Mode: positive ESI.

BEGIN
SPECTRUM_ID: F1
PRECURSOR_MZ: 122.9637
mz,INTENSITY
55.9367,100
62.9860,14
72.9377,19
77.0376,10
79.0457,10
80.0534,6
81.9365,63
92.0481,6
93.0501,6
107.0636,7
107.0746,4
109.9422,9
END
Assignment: Likely inorganic or metal-containing ion. Retention 25.0 min.

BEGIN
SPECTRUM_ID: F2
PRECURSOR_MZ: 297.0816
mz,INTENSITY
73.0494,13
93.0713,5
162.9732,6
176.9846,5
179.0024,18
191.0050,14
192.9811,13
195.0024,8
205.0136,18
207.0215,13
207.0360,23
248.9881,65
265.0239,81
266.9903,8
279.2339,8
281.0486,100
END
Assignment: Likely siloxane background ion. Retention 25.0 min.

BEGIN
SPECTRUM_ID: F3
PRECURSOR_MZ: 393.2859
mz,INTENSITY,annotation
57.0729,4,
209.1288,9,C11H17N2O2+
218.1280,5,C12H16N3O+
275.1765,10,C16H23N2O2+
292.2007,7,C16H26N3O2+
293.1867,10,C16H25N2O3+
302.1857,24,
376.2591,100,C21H34N3O3+ (NH3 lost)
END
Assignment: [M+NH4]+ of C21H33N3O3; best candidate, uncertain: CC(C)(C)C(=O)Nc1cc(NC(=O)C(C)(C)C)cc(NC(=O)C(C)(C)C)c1. Likely class: Benzene and substituted derivatives. Retention 25.0 min.
Chance of each structure for C21H33N3O3 [M+NH4]+: CC(C)(C)C(=O)Nc1cc(NC(=O)C(C)(C)C)cc(NC(=O)C(C)(C)C)c1 64%; N-[3,5-bis(2-methylbutanoylamino)phenyl]-2-methylbutanamide, CCC(C)C(=O)Nc1cc(NC(=O)C(C)CC)cc(NC(=O)C(C)CC)c1 5%; not listed 31%

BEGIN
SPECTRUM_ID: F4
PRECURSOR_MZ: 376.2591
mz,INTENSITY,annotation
57.0728,6,
125.0712,3,C6H9N2O+
126.0550,2,C6H8NO2+
191.1205,2,
208.1456,3,C11H18N3O+
209.1266,12,
210.1120,1,C11H16NO3+
218.1284,5,C12H16N3O+
219.1139,3,C12H15N2O2+
260.1498,2,
275.1754,13,C16H23N2O2+
292.2020,15,C16H26N3O2+ (C5H8O lost)
293.1865,13,C16H25N2O3+ (C5H9N lost)
302.1862,25,C17H24N3O2+ (C4H10O lost)
343.2246,2,
358.2526,3,
376.2590,100,C21H34N3O3+ (precursor)
END
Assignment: [M+H]+ of C21H33N3O3; best candidate, uncertain: CC(C)(C)C(=O)Nc1cc(NC(=O)C(C)(C)C)cc(NC(=O)C(C)(C)C)c1. Likely class: Benzene and substituted derivatives. Retention 25.0 min.
Chance of each structure for C21H33N3O3 [M+H]+: CC(C)(C)C(=O)Nc1cc(NC(=O)C(C)(C)C)cc(NC(=O)C(C)(C)C)c1 69%; not listed 31%

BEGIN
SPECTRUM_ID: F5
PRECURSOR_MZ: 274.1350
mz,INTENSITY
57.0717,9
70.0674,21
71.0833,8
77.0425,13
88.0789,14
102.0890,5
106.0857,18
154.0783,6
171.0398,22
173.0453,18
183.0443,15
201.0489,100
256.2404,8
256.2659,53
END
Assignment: Fragments with one fitting formula: 106.0857 C4H12NO2+. No confident formula. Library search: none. Retention 25.1 min.

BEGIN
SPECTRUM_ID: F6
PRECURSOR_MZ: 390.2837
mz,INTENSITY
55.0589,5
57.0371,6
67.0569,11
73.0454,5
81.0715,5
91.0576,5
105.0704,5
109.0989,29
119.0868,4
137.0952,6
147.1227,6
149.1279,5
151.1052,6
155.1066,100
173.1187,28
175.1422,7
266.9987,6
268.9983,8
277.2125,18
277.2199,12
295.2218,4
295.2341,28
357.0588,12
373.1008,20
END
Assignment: Ion formula probably C20H40NO6+. This spectrum alone may not be enough to confirm it. Retention 25.1 min.

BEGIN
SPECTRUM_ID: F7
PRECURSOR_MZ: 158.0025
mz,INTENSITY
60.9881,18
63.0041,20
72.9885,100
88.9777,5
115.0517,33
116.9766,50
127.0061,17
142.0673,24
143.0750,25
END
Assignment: Likely inorganic or metal-containing ion. Retention 25.2 min.

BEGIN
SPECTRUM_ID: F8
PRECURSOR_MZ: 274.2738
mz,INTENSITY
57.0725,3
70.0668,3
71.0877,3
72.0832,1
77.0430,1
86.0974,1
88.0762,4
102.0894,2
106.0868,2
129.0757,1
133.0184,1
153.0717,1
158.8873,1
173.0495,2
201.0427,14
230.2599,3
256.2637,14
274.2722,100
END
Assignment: Losses from the precursor: H2O to 256.2637. Fragments with one fitting formula: 106.0868 C4H12NO2+, 88.0762 C4H10NO+, 86.0974 C5H12N+. No confident formula. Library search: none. Retention 25.2 min.

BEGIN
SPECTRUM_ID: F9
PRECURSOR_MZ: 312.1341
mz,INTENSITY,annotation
140.0485,31,
154.0633,4,
167.0599,100,C11H7N2+
181.0812,5,
185.0659,6,
195.0539,15,
248.1173,14,C16H14N3+ (CH2O2 + H2O lost)
266.1283,56,C16H16N3O+ (CH2O2 lost)
312.1367,15,C17H18N3O3+ (precursor)
END
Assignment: [M+H]+ of C17H17N3O3; best candidate, uncertain: CC(C)C(NC(=O)c1cc2c(cn1)[nH]c1ccccc12)C(=O)O. Retention 25.2 min.
Chance of each structure for C17H17N3O3 [M+H]+: CC(C)C(NC(=O)c1cc2c(cn1)[nH]c1ccccc12)C(=O)O 51%; not listed 49%

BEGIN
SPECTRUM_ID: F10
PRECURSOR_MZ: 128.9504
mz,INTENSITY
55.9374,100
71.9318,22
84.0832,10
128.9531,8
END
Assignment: Likely inorganic or metal-containing ion. Retention 25.2 min.

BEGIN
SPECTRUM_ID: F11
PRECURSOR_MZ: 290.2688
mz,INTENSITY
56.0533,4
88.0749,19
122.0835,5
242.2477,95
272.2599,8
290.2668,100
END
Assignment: Ranked ion formulas (unconfirmed): C16H36NO3+, score 0.90. If right, neutral C16H35NO3, [M+H]+. If C16H36NO3+: peaks explained: 272.2599 C16H34NO2+, 242.2477 C15H32NO+, 88.0749 C4H10NO+. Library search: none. Retention 25.2 min.

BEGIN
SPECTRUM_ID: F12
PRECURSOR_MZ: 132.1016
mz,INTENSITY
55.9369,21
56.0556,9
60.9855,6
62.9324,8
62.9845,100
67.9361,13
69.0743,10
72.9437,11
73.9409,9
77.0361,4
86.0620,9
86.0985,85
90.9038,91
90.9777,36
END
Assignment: Composition C6H14NO2+; not identified further. Much of the strong signal is not assigned to this ion. Retention 25.2 min.

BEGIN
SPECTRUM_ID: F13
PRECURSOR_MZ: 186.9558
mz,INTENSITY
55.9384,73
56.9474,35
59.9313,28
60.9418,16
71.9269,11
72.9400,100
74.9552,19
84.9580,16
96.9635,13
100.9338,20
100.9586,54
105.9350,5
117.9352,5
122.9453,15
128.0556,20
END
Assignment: Likely inorganic or metal-containing ion. Retention 25.2 min.

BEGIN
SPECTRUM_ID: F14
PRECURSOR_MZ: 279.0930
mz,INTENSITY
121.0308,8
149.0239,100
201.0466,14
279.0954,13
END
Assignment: Composition C18H16OP+; not identified further. Much of the strong signal is not assigned to this ion. Retention 25.2 min.

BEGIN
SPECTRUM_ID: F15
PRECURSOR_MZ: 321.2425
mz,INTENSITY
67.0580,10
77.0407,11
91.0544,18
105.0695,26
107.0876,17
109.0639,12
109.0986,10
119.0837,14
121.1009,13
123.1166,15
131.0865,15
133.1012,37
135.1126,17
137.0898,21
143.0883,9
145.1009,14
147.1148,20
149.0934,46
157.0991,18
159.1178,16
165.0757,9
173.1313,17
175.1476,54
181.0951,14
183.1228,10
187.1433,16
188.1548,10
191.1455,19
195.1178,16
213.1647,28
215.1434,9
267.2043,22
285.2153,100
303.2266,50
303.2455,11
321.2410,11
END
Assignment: Composition C20H33O3+; not identified further. Much of the strong signal is not assigned to this ion. Retention 25.2 min.

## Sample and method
Source given for the study: vinegar
Instrument: Agilent 5977B,  TripleTOF5600
Material: commercial vinegar
Title: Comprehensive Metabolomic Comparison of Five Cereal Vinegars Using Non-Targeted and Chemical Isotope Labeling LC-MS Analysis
Keywords: GC-MS, LC-MS
Accession: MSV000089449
